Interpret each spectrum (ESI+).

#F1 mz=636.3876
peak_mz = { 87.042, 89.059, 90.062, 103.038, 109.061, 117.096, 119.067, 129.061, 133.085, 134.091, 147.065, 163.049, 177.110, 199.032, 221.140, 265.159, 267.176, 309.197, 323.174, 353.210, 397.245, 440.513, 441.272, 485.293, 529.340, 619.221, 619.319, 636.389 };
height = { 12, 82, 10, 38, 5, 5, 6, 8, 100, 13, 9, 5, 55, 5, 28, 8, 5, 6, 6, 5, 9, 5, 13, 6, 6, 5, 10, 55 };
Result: Small ions: 103.038 C4H7O3+, 89.059 C4H9O2+. Commonly read as 89.059 (polyethylene glycol unit), though other structures fit. No confident formula. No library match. Retention 3.0 min.

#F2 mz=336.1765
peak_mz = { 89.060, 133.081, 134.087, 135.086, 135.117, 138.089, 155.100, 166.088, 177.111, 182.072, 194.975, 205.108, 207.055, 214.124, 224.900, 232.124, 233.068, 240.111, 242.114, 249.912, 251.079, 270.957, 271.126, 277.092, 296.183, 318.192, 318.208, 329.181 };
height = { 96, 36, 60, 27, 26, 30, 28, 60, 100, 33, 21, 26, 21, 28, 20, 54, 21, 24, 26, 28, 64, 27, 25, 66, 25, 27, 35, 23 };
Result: Small ions: 135.117 C10H15+, 89.060 C4H9O2+. Commonly read as 89.060 (polyethylene glycol unit), though other structures fit. No confident formula. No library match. Retention 3.0 min.

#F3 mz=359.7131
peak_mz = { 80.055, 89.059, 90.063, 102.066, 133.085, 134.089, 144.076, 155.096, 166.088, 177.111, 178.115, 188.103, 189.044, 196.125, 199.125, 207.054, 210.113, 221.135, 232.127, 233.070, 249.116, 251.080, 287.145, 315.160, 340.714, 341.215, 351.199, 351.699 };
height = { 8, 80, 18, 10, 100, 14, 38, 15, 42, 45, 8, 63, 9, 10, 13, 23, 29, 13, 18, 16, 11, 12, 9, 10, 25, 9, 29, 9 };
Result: Small ions: 144.076 C5H10N3O2+, 102.066 C3H8N3O+, 89.059 C4H9O2+. Commonly read as 89.059 (polyethylene glycol unit), though other structures fit. No confident formula. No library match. Retention 3.0 min.

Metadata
Sample origin: Homo sapiens
MS platform: maXis
Study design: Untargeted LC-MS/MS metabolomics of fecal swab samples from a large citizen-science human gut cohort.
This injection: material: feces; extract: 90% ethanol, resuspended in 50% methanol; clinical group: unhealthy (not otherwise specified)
Data set: AmericanGut3K dataset
